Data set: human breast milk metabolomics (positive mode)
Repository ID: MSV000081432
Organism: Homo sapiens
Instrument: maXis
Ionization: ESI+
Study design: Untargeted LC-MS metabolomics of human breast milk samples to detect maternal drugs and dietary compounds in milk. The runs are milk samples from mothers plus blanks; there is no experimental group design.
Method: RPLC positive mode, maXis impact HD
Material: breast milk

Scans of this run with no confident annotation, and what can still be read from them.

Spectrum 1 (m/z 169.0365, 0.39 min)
TOP: 141.042 [C4H5N4O2+ loss of CO] 96.019 [C3H2N3O+ loss of C2H3NO2] 152.010
HIGH: 169.036 [C5H5N4O3+ (precursor)] 124.015 [C4H2N3O2+ loss of CH3NO] 151.022 98.034 [C3H4N3O+ loss of C2HNO2] 126.031 [C4H4N3O2+ loss of HNCO]
MID: 127.035 95.072 97.021 139.917 109.003 [C4HN2O2+ loss of CH4N2O] 122.006 125.020 136.066 124.050 142.043 144.961 150.057 158.015 122.063 108.065 153.009 100.075 125.104 96.045 162.857 140.058 106.062 83.023 [C3H3N2O+ loss of C2H2N2O2] 110.097 80.024 [C3H2N3+ loss of C2H3NO3] 102.057
LOW: 94.065 123.028
-> Likely Uric acid, O=c1[nH]c(=O)c2[nH]c(O)nc2[nH]1 (C5H4N4O3, [M+H]+). Class: Imidazopyrimidines.
Candidates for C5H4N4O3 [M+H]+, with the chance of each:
  Uric acid, O=c1[nH]c(=O)c2[nH]c(O)nc2[nH]1, p=0.82
  2,4-dihydro-1H-pyrazolo[4,3-d]pyrimidine-3,5,7-trione, O=c1[nH]c(=O)c2[nH][nH]c(=O)c2[nH]1, p=0.04
  other, p=0.14

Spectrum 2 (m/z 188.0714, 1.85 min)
TOP: 162.055 [C9H8NO2+ loss of C2H2]
HIGH: 143.072 115.055 [C9H7+ loss of C2H3NO2] 116.050 [C8H6N+ loss of C3H4O2] 144.042 89.039 [C7H5+ loss of C4H5NO2] 118.067 [C8H8N+ loss of C3H2O2]
MID: 117.059 91.053 [C7H7+ loss of C4H3NO2] 155.041 90.039 97.976 126.031 120.960 94.071 53.902 116.946 119.054 113.982 118.976 144.082 [C10H10N+ loss of CO2] 163.058 107.949 129.041 105.043 113.052 170.964 145.061 150.974 149.014 170.060 [C11H8NO+ loss of H2O] 142.065 [C10H8N+ loss of CH2O2] 117.942 128.052 134.059 [C8H8NO+ loss of C3H2O] 85.998
-> Composition C11H10NO2+; not identified further. This scan alone may not settle the call.

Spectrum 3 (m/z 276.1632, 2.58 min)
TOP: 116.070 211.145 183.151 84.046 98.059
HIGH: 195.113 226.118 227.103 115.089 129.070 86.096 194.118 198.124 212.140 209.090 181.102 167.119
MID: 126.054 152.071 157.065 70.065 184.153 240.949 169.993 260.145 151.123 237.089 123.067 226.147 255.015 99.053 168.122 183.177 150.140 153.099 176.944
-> Small ions: 116.070 C5H10NO2+, 86.096 C5H12N+, 84.046 C4H6NO+, 70.065 C4H8N+.

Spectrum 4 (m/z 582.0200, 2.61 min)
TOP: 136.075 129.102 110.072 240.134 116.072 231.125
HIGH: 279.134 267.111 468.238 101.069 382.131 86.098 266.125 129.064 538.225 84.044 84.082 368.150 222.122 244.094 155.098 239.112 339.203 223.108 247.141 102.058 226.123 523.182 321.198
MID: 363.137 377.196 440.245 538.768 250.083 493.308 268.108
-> Small ions: 116.072 C5H10NO2+, 86.098 C5H12N+, 84.082 C5H10N+.

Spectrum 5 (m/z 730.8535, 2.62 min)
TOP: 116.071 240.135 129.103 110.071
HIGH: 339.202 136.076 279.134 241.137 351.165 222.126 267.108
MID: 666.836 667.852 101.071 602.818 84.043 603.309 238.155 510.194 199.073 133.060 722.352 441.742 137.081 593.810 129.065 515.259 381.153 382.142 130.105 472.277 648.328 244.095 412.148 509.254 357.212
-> Neutral losses: CH2O2 + H2O to 666.836. Small ions: 116.071 C5H10NO2+, 101.071 C4H9N2O+.

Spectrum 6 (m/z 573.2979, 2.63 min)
TOP: 573.304 [C26H42N6NaO7+ (precursor)]
HIGH: 476.248 430.241
MID: 363.175 383.798 431.243 186.111 [C7H17NNaO3+] 401.180 267.103 368.353 211.144 375.167 438.967 116.069 162.011 362.357 402.308 101.023 [C4H5O3+] 239.119 [C15H15N2O+] 283.145 349.978 149.065 130.106 499.894 196.938 282.901 544.073 571.350 423.926 477.260 287.996 331.186 211.008 282.143 430.095 509.266 [C21H38N6NaO7+ loss of C5H4]
-> Likely formula C26H42N6O7 ([M+Na]+, ion C26H42N6NaO7+). Another ion of the same compound would help confirm this.

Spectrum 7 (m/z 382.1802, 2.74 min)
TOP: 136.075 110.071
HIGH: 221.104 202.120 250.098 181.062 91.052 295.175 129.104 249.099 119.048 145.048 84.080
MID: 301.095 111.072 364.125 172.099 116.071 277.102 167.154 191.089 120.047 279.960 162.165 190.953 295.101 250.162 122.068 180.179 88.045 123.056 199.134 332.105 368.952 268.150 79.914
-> Formula candidates: C18H28N3O4S+, score 0.13. Small ions: 129.104 C6H13N2O+, 116.071 C5H10NO2+, 84.080 C5H10N+.

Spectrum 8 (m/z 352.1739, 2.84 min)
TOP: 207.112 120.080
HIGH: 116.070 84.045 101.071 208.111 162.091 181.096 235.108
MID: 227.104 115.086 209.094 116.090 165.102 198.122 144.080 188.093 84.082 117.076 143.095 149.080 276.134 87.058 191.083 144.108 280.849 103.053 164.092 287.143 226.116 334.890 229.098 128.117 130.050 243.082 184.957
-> Small ions: 128.117 C6H14N3+, 116.070 C5H10NO2+, 115.086 C5H11N2O+, 101.071 C4H9N2O+, 84.082 C5H10N+, 84.045 C4H6NO+.

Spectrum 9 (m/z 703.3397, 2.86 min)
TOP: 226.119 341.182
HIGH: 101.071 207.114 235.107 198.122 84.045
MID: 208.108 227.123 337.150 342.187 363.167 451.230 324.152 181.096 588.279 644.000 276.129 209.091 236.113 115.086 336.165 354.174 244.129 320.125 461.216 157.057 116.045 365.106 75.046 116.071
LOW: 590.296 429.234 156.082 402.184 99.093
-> Formula candidates: C27H47N10O12+, score 0.13. Small ions: 116.071 C5H10NO2+, 115.086 C5H11N2O+, 101.071 C4H9N2O+, 84.045 C4H6NO+.

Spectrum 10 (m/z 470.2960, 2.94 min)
TOP: 226.120 [C10H16N3O3+] 227.105 [C10H15N2O4+] 199.182 [C11H23N2O+] 101.070 [C4H9N2O+]
HIGH: 116.071 [C5H10NO2+] 227.176 [C12H23N2O2+] 86.096 [C5H12N+] 242.152
MID: 84.045 [C4H6NO+] 244.198 228.104 [C14H14NO2+] 85.048 136.076 [C8H10NO+] 200.185 208.100 209.093 [C10H13N2O3+] 129.103 [C6H13N2O+] 229.109 181.097 [C9H13N2O2+] 355.232 [C17H31N4O4+] 197.097 [C14H13O+] 354.892 237.028 213.146 91.055 [C7H7+] 137.084 297.180 403.229 244.128 [C10H18N3O4+] 64.924 124.048 84.081 [C5H10N+] 193.170 [C12H21N2+] 200.933 157.105 201.124 [C9H17N2O3+]
-> Likely formula C22H39N5O6 ([M+H]+, ion C22H40N5O6+).

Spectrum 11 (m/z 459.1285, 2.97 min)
TOP: 182.049 208.029
HIGH: 327.088 [C11H15N6O4S+]
MID: 396.433 134.045 281.077 157.095 272.871 267.087 304.055 184.044 186.974 322.140 328.093 337.383 107.086 [C8H11+] 314.099 [C12H16N3O7+] 142.091 268.118 288.931 319.182 433.201 293.984 410.135 [C16H20N5O8+ loss of H3NS] 110.068 183.048 201.125 [C9H17N2O3+] 209.028 201.156 240.946 166.028 219.000 303.148 382.180 120.065 345.951
-> Likely formula C16H22N6O8S ([M+H]+, ion C16H23N6O8S+). Class: Purine nucleosides.
Candidates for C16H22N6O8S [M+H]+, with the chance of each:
  CSc1nc(NC(=O)NC(C(=O)O)C(C)O)c2ncn(C3OC(CO)C(O)C3O)c2n1, p=0.46
  CSc1nc(NC(=O)NC(C(=O)O)C(C)O)c2ncn(C3(O)COC(CO)C3O)c2n1, p=0.04
  CC(O)C(NC(=O)NC1(C)N=CC2=NC(=S)N(C3OC(CO)C(O)C3O)C2=N1)C(=O)O, p=0.04
  CSc1nc(NC(=O)NC(C(=O)O)C(C)O)c2ncn(C3(CO)OCC(O)C3O)c2n1, p=0.03
  other, p=0.43

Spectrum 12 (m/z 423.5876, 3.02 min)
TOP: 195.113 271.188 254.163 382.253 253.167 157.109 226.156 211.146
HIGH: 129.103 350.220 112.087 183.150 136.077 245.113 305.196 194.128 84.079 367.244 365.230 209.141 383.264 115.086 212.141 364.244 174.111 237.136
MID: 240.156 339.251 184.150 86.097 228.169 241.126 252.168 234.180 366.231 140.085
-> Small ions: 115.086 C5H11N2O+, 86.097 C5H12N+.

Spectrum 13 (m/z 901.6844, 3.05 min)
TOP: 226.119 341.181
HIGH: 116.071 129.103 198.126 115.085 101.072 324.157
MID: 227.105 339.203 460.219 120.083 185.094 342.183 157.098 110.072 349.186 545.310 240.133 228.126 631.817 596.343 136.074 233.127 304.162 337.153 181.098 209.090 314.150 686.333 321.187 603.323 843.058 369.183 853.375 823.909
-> Small ions: 116.071 C5H10NO2+, 115.085 C5H11N2O+, 101.072 C4H9N2O+.

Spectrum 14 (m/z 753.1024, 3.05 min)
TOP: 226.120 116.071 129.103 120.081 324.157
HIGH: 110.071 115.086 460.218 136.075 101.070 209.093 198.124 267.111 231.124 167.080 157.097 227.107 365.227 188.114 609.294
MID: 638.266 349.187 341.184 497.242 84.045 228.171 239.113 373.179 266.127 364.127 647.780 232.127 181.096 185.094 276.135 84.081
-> Small ions: 116.071 C5H10NO2+, 115.086 C5H11N2O+, 101.070 C4H9N2O+, 84.081 C5H10N+, 84.045 C4H6NO+.

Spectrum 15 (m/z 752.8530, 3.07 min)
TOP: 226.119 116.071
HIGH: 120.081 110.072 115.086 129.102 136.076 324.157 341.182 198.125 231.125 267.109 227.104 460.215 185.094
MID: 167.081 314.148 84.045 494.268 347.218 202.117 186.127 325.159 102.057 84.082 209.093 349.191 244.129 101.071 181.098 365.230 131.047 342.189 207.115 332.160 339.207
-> Small ions: 116.071 C5H10NO2+, 115.086 C5H11N2O+, 101.071 C4H9N2O+, 84.082 C5H10N+, 84.045 C4H6NO+.

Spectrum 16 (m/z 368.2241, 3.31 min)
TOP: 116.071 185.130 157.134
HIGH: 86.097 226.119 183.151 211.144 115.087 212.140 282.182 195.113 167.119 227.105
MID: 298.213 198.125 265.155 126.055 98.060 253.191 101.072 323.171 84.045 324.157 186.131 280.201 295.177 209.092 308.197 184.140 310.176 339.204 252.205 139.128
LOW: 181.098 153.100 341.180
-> Small ions: 116.071 C5H10NO2+, 115.087 C5H11N2O+, 101.072 C4H9N2O+, 86.097 C5H12N+, 84.045 C4H6NO+.
